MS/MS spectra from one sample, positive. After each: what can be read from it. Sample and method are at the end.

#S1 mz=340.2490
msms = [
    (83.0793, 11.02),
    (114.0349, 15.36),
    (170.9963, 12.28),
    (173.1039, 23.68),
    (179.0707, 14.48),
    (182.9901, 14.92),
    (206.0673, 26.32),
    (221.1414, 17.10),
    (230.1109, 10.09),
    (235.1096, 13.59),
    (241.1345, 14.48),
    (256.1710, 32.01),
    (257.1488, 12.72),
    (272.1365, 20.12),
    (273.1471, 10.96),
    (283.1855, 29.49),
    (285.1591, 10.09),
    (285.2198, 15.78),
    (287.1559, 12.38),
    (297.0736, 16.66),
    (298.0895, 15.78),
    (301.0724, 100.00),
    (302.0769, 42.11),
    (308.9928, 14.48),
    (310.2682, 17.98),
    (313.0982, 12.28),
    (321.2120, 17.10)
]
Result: Tentative composition C19H34NO4+. Some main peaks are unassigned, so the spectrum may be mixed. Elutes at 395 s.

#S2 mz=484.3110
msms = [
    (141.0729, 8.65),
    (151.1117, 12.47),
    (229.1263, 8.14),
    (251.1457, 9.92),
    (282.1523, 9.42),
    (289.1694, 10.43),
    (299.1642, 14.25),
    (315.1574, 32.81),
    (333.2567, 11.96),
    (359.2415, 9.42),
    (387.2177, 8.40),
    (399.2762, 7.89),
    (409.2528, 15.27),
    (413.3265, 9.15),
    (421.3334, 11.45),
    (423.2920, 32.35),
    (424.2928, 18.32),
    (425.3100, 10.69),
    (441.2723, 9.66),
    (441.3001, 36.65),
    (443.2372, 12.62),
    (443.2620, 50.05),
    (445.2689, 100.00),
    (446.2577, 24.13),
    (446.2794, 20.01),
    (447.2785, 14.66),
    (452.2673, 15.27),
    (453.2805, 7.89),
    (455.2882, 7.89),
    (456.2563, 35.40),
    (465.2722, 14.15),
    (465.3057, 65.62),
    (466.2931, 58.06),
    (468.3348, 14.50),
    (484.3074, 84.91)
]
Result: Tentative composition C26H46NO5S+. This scan alone may not settle the call. Elutes at 399 s.

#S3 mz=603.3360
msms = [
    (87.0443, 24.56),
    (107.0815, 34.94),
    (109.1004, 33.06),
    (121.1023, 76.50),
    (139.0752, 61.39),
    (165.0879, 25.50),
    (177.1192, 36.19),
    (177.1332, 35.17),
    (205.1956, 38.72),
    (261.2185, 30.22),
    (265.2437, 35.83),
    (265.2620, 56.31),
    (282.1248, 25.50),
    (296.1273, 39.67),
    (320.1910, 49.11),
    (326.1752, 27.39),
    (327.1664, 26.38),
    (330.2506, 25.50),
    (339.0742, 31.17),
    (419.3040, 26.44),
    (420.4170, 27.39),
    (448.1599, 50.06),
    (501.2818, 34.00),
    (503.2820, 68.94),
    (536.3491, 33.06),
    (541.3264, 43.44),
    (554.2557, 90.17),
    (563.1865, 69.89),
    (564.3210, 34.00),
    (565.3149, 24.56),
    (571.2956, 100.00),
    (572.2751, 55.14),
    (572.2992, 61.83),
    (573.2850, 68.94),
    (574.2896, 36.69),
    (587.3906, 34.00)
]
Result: Fragments with one fitting formula: 107.0815 C3H11N2O2+, 87.0443 C4H7O2+. No formula scored well. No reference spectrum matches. Elutes at 400 s.

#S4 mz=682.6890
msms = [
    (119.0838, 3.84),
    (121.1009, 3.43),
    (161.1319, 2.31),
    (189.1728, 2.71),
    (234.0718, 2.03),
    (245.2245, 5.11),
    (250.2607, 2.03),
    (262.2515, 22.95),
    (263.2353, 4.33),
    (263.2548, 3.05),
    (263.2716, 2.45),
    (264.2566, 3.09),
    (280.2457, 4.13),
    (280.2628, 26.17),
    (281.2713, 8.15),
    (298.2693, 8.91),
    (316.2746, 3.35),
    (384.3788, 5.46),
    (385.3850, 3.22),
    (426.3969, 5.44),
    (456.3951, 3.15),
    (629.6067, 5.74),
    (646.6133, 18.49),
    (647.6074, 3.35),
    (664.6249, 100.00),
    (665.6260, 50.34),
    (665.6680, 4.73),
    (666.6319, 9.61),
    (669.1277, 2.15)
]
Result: Reads as inorganic or metal-containing ion. (p = 0.80). Elutes at 403 s.

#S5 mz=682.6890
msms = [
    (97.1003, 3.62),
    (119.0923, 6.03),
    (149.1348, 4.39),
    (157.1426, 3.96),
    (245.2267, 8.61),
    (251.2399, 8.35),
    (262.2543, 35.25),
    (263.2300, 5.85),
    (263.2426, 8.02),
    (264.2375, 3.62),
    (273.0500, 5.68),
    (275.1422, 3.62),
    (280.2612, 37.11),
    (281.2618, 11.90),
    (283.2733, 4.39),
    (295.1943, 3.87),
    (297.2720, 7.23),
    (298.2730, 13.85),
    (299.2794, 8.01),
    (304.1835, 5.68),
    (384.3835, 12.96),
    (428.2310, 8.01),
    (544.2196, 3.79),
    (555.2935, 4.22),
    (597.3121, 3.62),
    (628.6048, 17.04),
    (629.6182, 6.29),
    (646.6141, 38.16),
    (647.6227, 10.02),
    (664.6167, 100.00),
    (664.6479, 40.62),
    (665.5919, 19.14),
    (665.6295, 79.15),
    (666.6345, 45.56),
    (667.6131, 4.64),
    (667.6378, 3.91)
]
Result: Reads as inorganic or metal-containing ion. This scan alone may not settle the call. (p = 0.78). Elutes at 401 s.

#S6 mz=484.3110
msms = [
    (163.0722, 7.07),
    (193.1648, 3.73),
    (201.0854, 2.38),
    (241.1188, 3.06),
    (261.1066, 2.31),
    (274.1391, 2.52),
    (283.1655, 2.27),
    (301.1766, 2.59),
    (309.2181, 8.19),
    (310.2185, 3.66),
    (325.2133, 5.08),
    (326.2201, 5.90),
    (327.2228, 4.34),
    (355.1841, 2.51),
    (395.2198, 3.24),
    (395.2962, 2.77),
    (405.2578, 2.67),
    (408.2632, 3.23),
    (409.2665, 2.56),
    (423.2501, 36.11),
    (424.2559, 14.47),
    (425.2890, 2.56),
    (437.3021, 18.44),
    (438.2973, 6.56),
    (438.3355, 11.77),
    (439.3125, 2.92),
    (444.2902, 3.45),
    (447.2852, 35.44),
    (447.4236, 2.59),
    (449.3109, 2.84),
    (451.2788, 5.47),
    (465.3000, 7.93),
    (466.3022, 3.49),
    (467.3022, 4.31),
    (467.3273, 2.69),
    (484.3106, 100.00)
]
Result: Tentative composition C26H46NO5S+. This scan alone may not settle the call. Elutes at 397 s.

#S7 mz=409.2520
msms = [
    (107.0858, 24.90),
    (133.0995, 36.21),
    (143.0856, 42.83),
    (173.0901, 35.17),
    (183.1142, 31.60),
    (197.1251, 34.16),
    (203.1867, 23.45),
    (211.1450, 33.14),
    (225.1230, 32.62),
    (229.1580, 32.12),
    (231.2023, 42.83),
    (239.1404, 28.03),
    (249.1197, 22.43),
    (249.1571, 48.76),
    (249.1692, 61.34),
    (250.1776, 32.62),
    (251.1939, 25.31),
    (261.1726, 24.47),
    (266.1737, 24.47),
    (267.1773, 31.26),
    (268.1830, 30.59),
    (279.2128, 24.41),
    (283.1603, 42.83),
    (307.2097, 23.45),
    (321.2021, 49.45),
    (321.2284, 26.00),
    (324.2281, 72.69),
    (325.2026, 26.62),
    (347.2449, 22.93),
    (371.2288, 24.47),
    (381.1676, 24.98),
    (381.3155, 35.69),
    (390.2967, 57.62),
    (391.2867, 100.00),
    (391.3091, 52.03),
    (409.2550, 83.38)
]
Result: Fragments with one fitting formula: 143.0856 C11H11+, 107.0858 C8H11+. No formula scored well. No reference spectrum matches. Elutes at 402 s.

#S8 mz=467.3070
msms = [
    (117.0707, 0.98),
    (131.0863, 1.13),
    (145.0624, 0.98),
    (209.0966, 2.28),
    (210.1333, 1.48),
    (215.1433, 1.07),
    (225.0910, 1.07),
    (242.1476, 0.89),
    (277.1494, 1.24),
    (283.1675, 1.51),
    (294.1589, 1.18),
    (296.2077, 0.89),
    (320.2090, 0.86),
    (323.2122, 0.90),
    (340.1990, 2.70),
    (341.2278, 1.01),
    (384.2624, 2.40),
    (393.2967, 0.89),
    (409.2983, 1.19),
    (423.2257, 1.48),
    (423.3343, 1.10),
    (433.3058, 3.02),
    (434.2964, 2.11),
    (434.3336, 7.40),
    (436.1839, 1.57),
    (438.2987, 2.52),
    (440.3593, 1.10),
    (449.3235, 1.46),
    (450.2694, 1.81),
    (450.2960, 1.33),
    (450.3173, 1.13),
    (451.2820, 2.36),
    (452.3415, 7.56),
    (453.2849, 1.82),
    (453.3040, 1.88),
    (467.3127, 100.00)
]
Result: Fragments with one fitting formula: 131.0863 C10H11+, 117.0707 C9H9+. No formula scored well. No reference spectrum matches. Elutes at 400 s.

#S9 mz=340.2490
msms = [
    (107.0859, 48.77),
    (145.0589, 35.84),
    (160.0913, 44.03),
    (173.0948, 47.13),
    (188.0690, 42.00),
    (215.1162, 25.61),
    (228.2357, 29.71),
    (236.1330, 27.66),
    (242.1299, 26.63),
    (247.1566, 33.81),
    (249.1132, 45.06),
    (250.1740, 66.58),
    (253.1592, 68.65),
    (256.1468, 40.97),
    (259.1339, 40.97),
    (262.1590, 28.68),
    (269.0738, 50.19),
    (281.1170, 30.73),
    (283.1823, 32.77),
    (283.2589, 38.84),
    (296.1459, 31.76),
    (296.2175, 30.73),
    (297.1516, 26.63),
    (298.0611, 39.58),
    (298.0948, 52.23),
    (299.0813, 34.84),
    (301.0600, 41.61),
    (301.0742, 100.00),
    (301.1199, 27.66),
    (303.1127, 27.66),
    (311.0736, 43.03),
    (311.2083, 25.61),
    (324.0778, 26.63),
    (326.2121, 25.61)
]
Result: Tentative composition C19H34NO4+. Some main peaks are unassigned, so the spectrum may be mixed. Elutes at 396 s.

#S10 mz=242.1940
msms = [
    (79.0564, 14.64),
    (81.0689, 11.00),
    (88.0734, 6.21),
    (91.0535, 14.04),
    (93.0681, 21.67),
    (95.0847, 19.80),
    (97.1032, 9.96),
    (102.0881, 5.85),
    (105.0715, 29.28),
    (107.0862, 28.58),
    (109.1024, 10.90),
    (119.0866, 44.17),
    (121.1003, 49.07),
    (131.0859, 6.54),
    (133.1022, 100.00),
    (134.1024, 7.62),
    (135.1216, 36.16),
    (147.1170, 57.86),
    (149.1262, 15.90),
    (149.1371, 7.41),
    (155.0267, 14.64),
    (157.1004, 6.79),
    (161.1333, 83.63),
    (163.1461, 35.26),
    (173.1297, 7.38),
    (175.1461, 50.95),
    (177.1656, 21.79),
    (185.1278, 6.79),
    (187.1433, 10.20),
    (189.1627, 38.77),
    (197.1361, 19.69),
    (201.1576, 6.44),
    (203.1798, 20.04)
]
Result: Mass differences fit C2H7N to 197.1361. No formula scored well. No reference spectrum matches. Elutes at 394 s.

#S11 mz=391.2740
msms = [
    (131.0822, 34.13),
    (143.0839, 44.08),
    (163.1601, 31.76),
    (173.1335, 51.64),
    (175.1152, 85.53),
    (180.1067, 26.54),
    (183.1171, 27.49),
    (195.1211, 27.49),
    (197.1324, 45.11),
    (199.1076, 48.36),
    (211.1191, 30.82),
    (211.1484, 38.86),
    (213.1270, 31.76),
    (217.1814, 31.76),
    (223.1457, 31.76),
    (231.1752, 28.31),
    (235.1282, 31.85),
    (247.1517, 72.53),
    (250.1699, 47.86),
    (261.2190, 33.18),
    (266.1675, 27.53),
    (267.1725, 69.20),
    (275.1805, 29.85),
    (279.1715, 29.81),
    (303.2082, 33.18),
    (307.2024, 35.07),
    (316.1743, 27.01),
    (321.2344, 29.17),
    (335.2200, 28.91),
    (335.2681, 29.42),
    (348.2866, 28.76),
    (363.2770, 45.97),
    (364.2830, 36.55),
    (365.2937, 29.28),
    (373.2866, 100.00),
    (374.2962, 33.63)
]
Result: Fragments with one fitting formula: 173.1335 C13H17+, 131.0822 C5H11N2O2+. No formula scored well. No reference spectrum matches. Elutes at 399 s.

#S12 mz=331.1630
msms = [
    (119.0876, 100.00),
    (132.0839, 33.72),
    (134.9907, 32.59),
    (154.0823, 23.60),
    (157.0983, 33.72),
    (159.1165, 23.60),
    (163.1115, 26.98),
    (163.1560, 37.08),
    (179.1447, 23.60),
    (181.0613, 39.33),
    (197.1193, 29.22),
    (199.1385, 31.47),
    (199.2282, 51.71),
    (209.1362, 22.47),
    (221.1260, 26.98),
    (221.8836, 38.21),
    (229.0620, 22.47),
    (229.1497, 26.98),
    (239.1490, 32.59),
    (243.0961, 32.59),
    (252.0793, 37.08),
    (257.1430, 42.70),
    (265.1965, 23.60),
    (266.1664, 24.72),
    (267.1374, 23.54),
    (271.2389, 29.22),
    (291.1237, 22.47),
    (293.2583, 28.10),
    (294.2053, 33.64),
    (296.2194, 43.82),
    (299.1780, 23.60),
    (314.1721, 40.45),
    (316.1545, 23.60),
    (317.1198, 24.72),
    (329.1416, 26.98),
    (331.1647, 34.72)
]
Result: Fragments with one fitting formula: 163.1560 C6H19N4O+, 159.1165 C12H15+. No formula scored well. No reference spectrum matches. Elutes at 396 s.

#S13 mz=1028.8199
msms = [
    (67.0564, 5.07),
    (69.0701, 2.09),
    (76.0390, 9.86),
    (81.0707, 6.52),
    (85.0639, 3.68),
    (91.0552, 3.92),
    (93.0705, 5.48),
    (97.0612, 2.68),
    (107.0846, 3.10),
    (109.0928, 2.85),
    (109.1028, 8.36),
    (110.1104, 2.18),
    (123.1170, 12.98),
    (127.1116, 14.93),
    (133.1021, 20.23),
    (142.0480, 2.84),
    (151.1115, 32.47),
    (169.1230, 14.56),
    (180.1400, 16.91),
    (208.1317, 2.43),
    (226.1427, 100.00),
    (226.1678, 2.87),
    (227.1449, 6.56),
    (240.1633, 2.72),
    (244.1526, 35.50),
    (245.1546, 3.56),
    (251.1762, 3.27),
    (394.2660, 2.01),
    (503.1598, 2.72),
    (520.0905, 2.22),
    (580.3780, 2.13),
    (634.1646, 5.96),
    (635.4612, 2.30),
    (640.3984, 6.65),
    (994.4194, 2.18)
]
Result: Fragments with one fitting formula: 169.1230 C10H17O2+, 133.1021 C10H13+, 123.1170 C9H15+, 93.0705 C7H9+, 81.0707 C6H9+, 76.0390 C2H6NO2+. No formula scored well. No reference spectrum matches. Elutes at 394 s.

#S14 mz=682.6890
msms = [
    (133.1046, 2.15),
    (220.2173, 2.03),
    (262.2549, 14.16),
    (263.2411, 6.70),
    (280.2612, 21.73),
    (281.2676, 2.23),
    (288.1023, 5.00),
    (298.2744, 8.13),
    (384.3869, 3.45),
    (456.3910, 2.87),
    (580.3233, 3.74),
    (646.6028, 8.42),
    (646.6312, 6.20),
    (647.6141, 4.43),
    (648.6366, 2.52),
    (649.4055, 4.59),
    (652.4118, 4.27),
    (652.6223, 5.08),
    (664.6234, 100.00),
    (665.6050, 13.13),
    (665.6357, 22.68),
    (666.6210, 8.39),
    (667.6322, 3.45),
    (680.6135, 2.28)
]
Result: Reads as inorganic or metal-containing ion. This scan alone may not settle the call. (p = 0.78). Elutes at 401 s.

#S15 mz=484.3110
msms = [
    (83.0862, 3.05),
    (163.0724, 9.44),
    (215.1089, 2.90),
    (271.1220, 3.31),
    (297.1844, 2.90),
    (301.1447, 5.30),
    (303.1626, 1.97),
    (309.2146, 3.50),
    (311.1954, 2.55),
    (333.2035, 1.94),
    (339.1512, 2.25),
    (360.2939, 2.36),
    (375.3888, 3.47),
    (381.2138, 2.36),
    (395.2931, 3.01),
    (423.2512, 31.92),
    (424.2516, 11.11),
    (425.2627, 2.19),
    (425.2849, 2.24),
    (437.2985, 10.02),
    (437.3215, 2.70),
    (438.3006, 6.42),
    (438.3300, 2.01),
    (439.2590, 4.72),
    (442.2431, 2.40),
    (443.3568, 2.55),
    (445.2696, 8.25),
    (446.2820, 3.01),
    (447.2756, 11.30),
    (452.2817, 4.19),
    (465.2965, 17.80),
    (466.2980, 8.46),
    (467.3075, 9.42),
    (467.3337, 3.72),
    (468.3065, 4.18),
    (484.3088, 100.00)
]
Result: Tentative composition C26H46NO5S+. Elutes at 398 s.

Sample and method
Species: Lecanicillium psalliotae
Instrument: Xevo TQ MS
Strain: H35
Medium: oats
Dataset: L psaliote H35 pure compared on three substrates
